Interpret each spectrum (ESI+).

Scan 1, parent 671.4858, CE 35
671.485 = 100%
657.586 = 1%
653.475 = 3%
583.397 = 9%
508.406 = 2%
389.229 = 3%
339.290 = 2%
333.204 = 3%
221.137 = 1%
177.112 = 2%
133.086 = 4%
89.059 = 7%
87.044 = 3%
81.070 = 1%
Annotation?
Tentative composition C39H68NaO7+. The spectrum may be mixed. RT 4.5 min.
Assigned peaks: m/z 671.485 precursor; m/z 653.475 C39H66NaO6+ (loss of H2O); m/z 583.397 C34H56NaO6+ (loss of C5H12O); m/z 389.229 C21H34NaO5+; m/z 339.290 C21H39O3+; m/z 333.204 C18H30NaO4+; m/z 87.044 C4H7O2+; m/z 81.070 C6H9+

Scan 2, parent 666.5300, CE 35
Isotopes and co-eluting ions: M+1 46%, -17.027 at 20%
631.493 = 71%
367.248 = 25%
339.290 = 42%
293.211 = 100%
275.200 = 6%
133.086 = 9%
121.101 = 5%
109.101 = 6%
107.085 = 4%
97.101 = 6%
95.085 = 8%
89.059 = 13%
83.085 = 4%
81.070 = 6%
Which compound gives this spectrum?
Tentative composition C39H72NO7+. Confidence 0.82. RT 4.4 min.
Assigned peaks: m/z 631.493 C39H67O6+ (loss of H2O + NH3); m/z 367.248 C21H35O5+; m/z 339.290 C21H39O3+; m/z 293.211 C18H29O3+; m/z 275.200 C18H27O2+; m/z 109.101 C8H13+; m/z 107.085 C8H11+; m/z 97.101 C7H13+; m/z 95.085 C7H11+; m/z 83.085 C6H11+; m/z 81.070 C6H9+

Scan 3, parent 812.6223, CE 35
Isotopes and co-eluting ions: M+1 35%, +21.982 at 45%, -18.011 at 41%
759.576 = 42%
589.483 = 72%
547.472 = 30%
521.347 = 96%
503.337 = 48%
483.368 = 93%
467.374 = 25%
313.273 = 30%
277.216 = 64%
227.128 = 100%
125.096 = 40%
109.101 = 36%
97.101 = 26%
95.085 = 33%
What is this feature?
Tentative composition C46H86NO10+. RT 4.4 min.
Assigned peaks: m/z 759.576 C46H79O8+ (loss of 2 H2O + NH3); m/z 589.483 C37H65O5+; m/z 547.472 C35H63O4+; m/z 483.368 C28H51O6+; m/z 467.374 C28H51O5+; m/z 313.273 C19H37O3+; m/z 277.216 C18H29O2+; m/z 227.128 C12H19O4+; m/z 125.096 C8H13O+; m/z 109.101 C8H13+; m/z 97.101 C7H13+; m/z 95.085 C7H11+

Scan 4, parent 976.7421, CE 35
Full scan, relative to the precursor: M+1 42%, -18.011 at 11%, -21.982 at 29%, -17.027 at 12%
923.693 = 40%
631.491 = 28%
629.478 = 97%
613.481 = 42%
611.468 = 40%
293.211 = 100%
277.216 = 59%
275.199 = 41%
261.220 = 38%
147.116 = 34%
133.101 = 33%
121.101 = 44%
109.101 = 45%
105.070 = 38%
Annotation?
Low-mass fragments fit 147.116 C11H15+, 109.101 C8H13+, 105.070 C8H9+. No confident formula. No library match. RT 4.4 min.

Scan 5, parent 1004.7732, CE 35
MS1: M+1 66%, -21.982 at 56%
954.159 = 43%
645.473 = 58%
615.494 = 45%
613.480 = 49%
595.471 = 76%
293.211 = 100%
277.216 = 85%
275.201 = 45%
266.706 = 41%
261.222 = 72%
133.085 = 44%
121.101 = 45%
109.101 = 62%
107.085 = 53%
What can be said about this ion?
Low-mass fragments fit 109.101 C8H13+, 107.085 C8H11+. No confident formula. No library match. RT 4.5 min.

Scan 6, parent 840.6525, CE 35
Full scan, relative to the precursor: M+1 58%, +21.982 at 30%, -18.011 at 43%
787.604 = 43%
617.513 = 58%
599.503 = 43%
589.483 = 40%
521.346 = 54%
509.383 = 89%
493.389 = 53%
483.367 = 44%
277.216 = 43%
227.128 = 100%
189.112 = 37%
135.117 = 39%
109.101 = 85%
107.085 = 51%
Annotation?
Low-mass fragments fit 109.101 C8H13+, 107.085 C8H11+. No confident formula. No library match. RT 4.5 min.

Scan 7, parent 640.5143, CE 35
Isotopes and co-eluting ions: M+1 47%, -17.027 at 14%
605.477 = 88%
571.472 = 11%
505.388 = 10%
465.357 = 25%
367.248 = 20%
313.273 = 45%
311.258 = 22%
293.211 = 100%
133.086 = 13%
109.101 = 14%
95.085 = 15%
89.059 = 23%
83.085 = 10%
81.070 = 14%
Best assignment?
Likely formula C37H66O7 ([M+NH4]+, ion C37H70NO7+). Confidence 0.88. RT 4.5 min.
Assigned peaks: m/z 605.477 C37H65O6+ (loss of H2O + NH3); m/z 465.357 C28H49O5+; m/z 367.248 C21H35O5+; m/z 313.273 C19H37O3+; m/z 311.258 C19H35O3+; m/z 293.211 C18H29O3+; m/z 109.101 C8H13+; m/z 95.085 C7H11+; m/z 83.085 C6H11+; m/z 81.070 C6H9+

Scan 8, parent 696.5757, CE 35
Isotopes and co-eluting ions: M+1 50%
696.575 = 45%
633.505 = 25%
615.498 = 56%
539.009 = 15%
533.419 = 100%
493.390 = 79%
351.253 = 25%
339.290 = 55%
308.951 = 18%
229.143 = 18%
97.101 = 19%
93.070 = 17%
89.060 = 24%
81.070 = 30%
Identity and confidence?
Tentative composition C41H78NO7+. A better scan would help confirm this. Confidence 0.72. RT 4.5 min.
Assigned peaks: m/z 696.575 precursor; m/z 633.505 C39H69O6+ (loss of C2H9NO); m/z 615.498 C39H67O5+ (loss of C2H11NO2); m/z 493.390 C30H53O5+; m/z 351.253 C21H35O4+; m/z 339.290 C21H39O3+; m/z 229.143 C12H21O4+; m/z 97.101 C7H13+; m/z 93.070 C7H9+; m/z 81.070 C6H9+

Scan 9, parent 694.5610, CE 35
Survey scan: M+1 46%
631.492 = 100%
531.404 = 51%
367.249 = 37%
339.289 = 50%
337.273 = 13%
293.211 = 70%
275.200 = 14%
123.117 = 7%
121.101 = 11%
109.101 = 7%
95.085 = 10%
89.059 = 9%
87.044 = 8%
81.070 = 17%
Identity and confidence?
Low-mass fragments fit 123.117 C9H15+, 109.101 C8H13+, 95.085 C7H11+, 89.059 C4H9O2+, 87.044 C4H7O2+, 81.070 C6H9+. No confident formula. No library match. RT 4.5 min.

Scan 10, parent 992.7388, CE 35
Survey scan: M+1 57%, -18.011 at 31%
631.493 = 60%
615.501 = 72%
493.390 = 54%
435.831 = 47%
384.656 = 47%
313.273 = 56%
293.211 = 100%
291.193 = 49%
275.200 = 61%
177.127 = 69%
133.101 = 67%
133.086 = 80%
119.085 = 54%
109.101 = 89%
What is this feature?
Tentative composition C57H102NO12+. Confidence 0.76. RT 4.4 min.
Assigned peaks: m/z 631.493 C39H67O6+; m/z 313.273 C19H37O3+; m/z 293.211 C18H29O3+; m/z 275.200 C18H27O2+; m/z 177.127 C12H17O+; m/z 119.085 C9H11+; m/z 109.101 C8H13+

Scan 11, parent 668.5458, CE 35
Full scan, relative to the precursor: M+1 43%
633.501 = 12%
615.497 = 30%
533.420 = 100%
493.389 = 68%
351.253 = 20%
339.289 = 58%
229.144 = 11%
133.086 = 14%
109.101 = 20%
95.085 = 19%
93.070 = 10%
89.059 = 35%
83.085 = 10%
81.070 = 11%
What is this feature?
Likely formula C39H70O7 ([M+NH4]+, ion C39H74NO7+). A better scan would help confirm this. Confidence 0.76. RT 4.5 min.
Assigned peaks: m/z 615.497 C39H67O5+ (loss of 2 H2O + NH3); m/z 493.389 C30H53O5+; m/z 351.253 C21H35O4+; m/z 339.289 C21H39O3+; m/z 229.144 C12H21O4+; m/z 109.101 C8H13+; m/z 95.085 C7H11+; m/z 93.070 C7H9+; m/z 83.085 C6H11+; m/z 81.070 C6H9+

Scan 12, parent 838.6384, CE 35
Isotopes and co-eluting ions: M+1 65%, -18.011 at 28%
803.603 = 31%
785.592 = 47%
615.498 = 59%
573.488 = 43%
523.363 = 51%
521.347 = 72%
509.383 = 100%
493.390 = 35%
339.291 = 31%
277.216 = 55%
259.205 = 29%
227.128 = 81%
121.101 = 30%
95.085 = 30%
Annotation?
Low-mass fragments fit 95.085 C7H11+. No confident formula. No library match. RT 4.5 min.

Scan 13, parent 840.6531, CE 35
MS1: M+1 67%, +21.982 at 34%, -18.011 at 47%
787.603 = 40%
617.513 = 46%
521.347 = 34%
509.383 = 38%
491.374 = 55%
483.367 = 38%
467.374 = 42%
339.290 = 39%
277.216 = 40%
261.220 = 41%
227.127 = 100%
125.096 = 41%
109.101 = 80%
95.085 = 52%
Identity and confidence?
Low-mass fragments fit 125.096 C8H13O+, 109.101 C8H13+, 95.085 C7H11+. No confident formula. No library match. RT 4.4 min.

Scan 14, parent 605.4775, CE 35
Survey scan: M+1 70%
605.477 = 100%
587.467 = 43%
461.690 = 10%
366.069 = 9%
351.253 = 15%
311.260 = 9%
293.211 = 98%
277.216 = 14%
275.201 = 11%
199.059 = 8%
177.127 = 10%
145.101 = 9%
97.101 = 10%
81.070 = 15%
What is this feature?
Tentative composition C37H65O6+. A better scan would help confirm this. Confidence 0.85. RT 4.5 min.
Assigned peaks: m/z 605.477 precursor; m/z 587.467 C37H63O5+ (loss of H2O); m/z 351.253 C21H35O4+; m/z 293.211 C18H29O3+; m/z 277.216 C18H29O2+; m/z 275.201 C18H27O2+; m/z 199.059 C9H11O5+; m/z 177.127 C12H17O+; m/z 145.101 C11H13+; m/z 97.101 C7H13+; m/z 81.070 C6H9+

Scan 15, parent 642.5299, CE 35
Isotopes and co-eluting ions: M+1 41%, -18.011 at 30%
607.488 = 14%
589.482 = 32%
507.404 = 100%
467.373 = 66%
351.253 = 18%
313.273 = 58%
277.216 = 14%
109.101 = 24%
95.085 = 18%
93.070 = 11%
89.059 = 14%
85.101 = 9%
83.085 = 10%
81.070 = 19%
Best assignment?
Tentative composition C37H72NO7+. Confidence 0.77. RT 4.4 min.
Assigned peaks: m/z 589.482 C37H65O5+ (loss of 2 H2O + NH3); m/z 467.373 C28H51O5+; m/z 351.253 C21H35O4+; m/z 313.273 C19H37O3+; m/z 277.216 C18H29O2+; m/z 109.101 C8H13+; m/z 95.085 C7H11+; m/z 93.070 C7H9+; m/z 85.101 C6H13+; m/z 83.085 C6H11+; m/z 81.070 C6H9+

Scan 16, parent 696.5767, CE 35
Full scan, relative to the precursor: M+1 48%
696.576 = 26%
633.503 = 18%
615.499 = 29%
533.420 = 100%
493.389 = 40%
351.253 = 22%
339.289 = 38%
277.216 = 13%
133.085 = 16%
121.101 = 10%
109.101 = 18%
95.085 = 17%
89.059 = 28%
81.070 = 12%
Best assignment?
Likely formula C41H74O7 ([M+NH4]+, ion C41H78NO7+). A better scan would help confirm this. Confidence 0.76. RT 4.5 min.
Assigned peaks: m/z 696.576 precursor; m/z 615.499 C39H67O5+ (loss of C2H11NO2); m/z 493.389 C30H53O5+; m/z 351.253 C21H35O4+; m/z 339.289 C21H39O3+; m/z 277.216 C18H29O2+; m/z 109.101 C8H13+; m/z 95.085 C7H11+; m/z 81.070 C6H9+

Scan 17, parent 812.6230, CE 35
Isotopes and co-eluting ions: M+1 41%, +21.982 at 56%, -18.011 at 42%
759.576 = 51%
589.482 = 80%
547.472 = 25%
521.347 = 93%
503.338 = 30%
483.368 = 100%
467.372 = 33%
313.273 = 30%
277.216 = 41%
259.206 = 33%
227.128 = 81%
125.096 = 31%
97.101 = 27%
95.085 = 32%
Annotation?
Tentative composition C46H86NO10+. RT 4.5 min.
Assigned peaks: m/z 759.576 C46H79O8+ (loss of 2 H2O + NH3); m/z 589.482 C37H65O5+; m/z 547.472 C35H63O4+; m/z 483.368 C28H51O6+; m/z 467.372 C28H51O5+; m/z 313.273 C19H37O3+; m/z 277.216 C18H29O2+; m/z 259.206 C18H27O+; m/z 227.128 C12H19O4+; m/z 125.096 C8H13O+; m/z 97.101 C7H13+; m/z 95.085 C7H11+

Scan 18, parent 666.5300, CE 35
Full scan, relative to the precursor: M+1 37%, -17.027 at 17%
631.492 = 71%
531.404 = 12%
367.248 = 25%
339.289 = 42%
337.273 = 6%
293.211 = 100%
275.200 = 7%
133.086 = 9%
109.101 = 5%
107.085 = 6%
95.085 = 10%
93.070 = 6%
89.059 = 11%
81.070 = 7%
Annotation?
Likely formula C39H68O7 ([M+NH4]+, ion C39H72NO7+). Confidence 0.82. RT 4.5 min.
Assigned peaks: m/z 631.492 C39H67O6+ (loss of H2O + NH3); m/z 367.248 C21H35O5+; m/z 339.289 C21H39O3+; m/z 337.273 C21H37O3+; m/z 293.211 C18H29O3+; m/z 275.200 C18H27O2+; m/z 109.101 C8H13+; m/z 107.085 C8H11+; m/z 95.085 C7H11+; m/z 93.070 C7H9+; m/z 81.070 C6H9+

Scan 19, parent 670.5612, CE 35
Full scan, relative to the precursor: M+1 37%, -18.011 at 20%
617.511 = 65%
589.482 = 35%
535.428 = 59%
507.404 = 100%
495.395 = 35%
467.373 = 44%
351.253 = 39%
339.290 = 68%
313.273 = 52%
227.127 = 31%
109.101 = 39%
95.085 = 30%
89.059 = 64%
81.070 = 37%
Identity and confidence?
Tentative composition C39H76NO7+. Confidence 0.88. RT 4.5 min.
Assigned peaks: m/z 617.511 C39H69O5+ (loss of 2 H2O + NH3); m/z 589.482 C37H65O5+ (loss of C2H11NO2); m/z 467.373 C28H51O5+; m/z 351.253 C21H35O4+; m/z 339.290 C21H39O3+; m/z 313.273 C19H37O3+; m/z 227.127 C12H19O4+; m/z 109.101 C8H13+; m/z 95.085 C7H11+; m/z 81.070 C6H9+

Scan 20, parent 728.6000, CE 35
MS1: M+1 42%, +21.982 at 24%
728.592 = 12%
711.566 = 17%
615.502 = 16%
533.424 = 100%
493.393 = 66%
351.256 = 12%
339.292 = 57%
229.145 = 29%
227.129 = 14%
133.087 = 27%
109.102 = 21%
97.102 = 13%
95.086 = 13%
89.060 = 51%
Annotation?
Low-mass fragments fit 109.102 C8H13+, 97.102 C7H13+, 95.086 C7H11+, 89.060 C4H9O2+. No confident formula. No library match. RT 4.5 min.

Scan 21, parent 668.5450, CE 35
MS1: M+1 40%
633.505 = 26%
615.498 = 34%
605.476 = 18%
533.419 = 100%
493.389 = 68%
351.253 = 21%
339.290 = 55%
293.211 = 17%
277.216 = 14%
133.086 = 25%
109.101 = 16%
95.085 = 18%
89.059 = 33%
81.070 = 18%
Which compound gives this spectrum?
Likely formula C39H70O7 ([M+NH4]+, ion C39H74NO7+). A better scan would help confirm this. Confidence 0.79. RT 4.4 min.
Assigned peaks: m/z 615.498 C39H67O5+ (loss of 2 H2O + NH3); m/z 605.476 C37H65O6+ (loss of C2H9NO); m/z 493.389 C30H53O5+; m/z 351.253 C21H35O4+; m/z 339.290 C21H39O3+; m/z 293.211 C18H29O3+; m/z 277.216 C18H29O2+; m/z 109.101 C8H13+; m/z 95.085 C7H11+; m/z 81.070 C6H9+

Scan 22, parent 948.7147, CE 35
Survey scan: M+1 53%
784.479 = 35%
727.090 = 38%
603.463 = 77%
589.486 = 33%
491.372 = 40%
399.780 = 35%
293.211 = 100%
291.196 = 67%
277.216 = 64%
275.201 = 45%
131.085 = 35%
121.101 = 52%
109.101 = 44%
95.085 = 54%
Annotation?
[M+NH4]+ of C48H98O16; a weak lead is CCCCCCCCCCCCCCCCCCOCCOCCOCCOCCOCCOCCOCCOCCOCCOCCOCCOCCOCCOCCOCCO or something close to it. A better scan would help confirm this. Confidence 0.51. RT 4.4 min.
Structure candidates for C48H98O16 [M+NH4]+, most likely first: CCCCCCCCCCCCCCCCCCOCCOCCOCCOCCOCCOCCOCCOCCOCCOCCOCCOCCOCCOCCOCCO, p=0.51; not listed, p=0.49
Assigned peaks: m/z 491.372 C30H51O5+; m/z 293.211 C18H29O3+; m/z 291.196 C18H27O3+; m/z 277.216 C18H29O2+; m/z 275.201 C18H27O2+; m/z 131.085 C10H11+; m/z 109.101 C8H13+; m/z 95.085 C7H11+

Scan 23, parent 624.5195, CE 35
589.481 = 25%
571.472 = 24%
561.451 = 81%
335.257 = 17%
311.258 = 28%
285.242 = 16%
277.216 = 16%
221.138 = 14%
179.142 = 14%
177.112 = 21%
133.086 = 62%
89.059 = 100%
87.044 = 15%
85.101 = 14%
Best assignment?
Tentative composition C37H70NO6+. The spectrum may be mixed. RT 4.5 min.
Assigned peaks: m/z 589.481 C37H65O5+ (loss of H2O + NH3); m/z 571.472 C37H63O4+ (loss of 2 H2O + NH3); m/z 561.451 C35H61O5+ (loss of C2H9NO); m/z 335.257 C21H35O3+; m/z 311.258 C19H35O3+; m/z 285.242 C17H33O3+; m/z 277.216 C18H29O2+; m/z 179.142 C12H19O+; m/z 87.044 C4H7O2+; m/z 85.101 C6H13+

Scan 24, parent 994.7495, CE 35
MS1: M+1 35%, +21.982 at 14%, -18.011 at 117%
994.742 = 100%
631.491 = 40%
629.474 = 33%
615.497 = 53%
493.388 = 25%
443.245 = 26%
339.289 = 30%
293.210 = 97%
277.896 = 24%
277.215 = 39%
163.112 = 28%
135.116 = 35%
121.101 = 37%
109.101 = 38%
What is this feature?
Low-mass fragments fit 163.112 C11H15O+, 109.101 C8H13+. No confident formula. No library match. RT 4.5 min.

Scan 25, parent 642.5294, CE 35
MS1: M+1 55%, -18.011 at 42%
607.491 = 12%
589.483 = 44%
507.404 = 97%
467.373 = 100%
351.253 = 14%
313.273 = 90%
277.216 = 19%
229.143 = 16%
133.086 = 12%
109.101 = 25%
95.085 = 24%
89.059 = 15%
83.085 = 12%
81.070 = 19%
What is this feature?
Tentative composition C37H72NO7+. RT 4.5 min.
Assigned peaks: m/z 607.491 C37H67O6+ (loss of H2O + NH3); m/z 589.483 C37H65O5+ (loss of 2 H2O + NH3); m/z 467.373 C28H51O5+; m/z 351.253 C21H35O4+; m/z 313.273 C19H37O3+; m/z 277.216 C18H29O2+; m/z 229.143 C12H21O4+; m/z 109.101 C8H13+; m/z 95.085 C7H11+; m/z 83.085 C6H11+; m/z 81.070 C6H9+

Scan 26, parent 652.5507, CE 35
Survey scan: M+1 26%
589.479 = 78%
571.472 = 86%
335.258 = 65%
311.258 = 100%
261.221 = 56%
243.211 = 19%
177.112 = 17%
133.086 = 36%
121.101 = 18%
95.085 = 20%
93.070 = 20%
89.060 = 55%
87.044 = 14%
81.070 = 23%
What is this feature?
Tentative composition C39H74NO6+. RT 4.5 min.
Assigned peaks: m/z 589.479 C37H65O5+ (loss of C2H9NO); m/z 571.472 C37H63O4+ (loss of C2H11NO2); m/z 335.258 C21H35O3+; m/z 311.258 C19H35O3+; m/z 261.221 C18H29O+; m/z 243.211 C18H27+; m/z 95.085 C7H11+; m/z 93.070 C7H9+; m/z 87.044 C4H7O2+; m/z 81.070 C6H9+

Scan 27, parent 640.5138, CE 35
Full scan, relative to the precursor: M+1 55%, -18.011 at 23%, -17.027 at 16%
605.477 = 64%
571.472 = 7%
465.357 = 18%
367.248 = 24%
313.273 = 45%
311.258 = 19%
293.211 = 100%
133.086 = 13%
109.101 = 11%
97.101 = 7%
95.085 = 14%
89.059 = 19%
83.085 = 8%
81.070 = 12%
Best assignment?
Likely formula C37H66O7 ([M+NH4]+, ion C37H70NO7+). Confidence 0.88. RT 4.5 min.
Assigned peaks: m/z 605.477 C37H65O6+ (loss of H2O + NH3); m/z 465.357 C28H49O5+; m/z 367.248 C21H35O5+; m/z 313.273 C19H37O3+; m/z 311.258 C19H35O3+; m/z 293.211 C18H29O3+; m/z 109.101 C8H13+; m/z 97.101 C7H13+; m/z 95.085 C7H11+; m/z 83.085 C6H11+; m/z 81.070 C6H9+

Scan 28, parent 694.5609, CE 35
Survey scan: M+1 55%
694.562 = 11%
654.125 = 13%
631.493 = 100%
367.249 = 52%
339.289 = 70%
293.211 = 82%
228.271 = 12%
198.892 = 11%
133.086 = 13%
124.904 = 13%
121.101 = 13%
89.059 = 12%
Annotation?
Low-mass fragments fit 89.059 C4H9O2+. No confident formula. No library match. RT 4.4 min.

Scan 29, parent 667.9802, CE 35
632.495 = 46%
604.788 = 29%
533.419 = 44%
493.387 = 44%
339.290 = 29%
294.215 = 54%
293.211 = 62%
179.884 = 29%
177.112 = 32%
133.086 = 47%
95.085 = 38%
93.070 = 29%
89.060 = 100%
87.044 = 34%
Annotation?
Low-mass fragments fit 95.085 C7H11+, 93.070 C7H9+, 89.060 C4H9O2+, 87.044 C4H7O2+. No confident formula. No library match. The spectrum may be mixed. RT 4.5 min.

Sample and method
Source: Homo sapiens
MS platform: Obitrap ID-X Tribrid
Time: 872 days post-mortem
Clinical group: deceased body donor
Material: tibial bone
Decomposition stage: Skeletonised
Method: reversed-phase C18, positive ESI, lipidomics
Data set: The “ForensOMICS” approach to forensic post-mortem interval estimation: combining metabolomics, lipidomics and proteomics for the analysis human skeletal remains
